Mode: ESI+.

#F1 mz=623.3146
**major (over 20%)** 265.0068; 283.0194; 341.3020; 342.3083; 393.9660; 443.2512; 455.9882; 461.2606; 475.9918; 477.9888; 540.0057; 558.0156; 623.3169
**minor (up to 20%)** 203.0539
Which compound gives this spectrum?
Tentatively the lipid LPI 18:0 (C27H53O12P, [M+Na]+). RT = 6.6 min

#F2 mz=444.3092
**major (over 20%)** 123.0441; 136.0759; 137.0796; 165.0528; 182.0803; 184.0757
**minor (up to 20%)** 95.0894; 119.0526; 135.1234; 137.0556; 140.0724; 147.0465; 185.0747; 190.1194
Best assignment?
C27H42NO4+; most likely C27H41NO4 as [M+H]+. No structure assigned. Likely class: Carboxylic acids and derivatives. A better scan would help confirm this. Confidence 0.88. RT = 6.7 min.
Fragment ions: m/z 184.0757 C12H10NO+ | m/z 182.0803 C9H12NO3+ | m/z 140.0724 C7H10NO2+ | m/z 136.0759 C8H10NO+ | m/z 123.0441 C7H7O2+

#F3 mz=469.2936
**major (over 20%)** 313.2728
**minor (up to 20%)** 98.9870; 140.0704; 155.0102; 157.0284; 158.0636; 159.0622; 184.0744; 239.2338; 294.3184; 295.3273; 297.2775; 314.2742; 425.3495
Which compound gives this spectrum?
[M+H]+ of C22H45O8P; a weak lead is CCCCCCCCCCCCCCCC(=O)OCC(O)COP(=O)(O)CC(O)CO or something close to it. Confidence 0.50. RT = 6.7 min.
Candidates for C22H45O8P [M+H]+, with the chance of each: CCCCCCCCCCCCCCCC(=O)OCC(O)COP(=O)(O)CC(O)CO: 0.40 | CCCCCCCCCCCCCCCC(=O)OCCCOP(=O)(O)OCC(O)CO: 0.20 | other: 0.40
Fragment ions: m/z 313.2728 C19H37O3+ (loss of C3H9O5P) | m/z 297.2775 C19H37O2+ (loss of C3H9O6P) | m/z 155.0102 C3H8O5P+

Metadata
Source given for the study: animalia
Mass spectrometer: maXis
Preparation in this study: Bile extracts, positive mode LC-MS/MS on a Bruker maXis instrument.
Method: positive mode LC-MS/MS, maXis
Material: bile
Dataset: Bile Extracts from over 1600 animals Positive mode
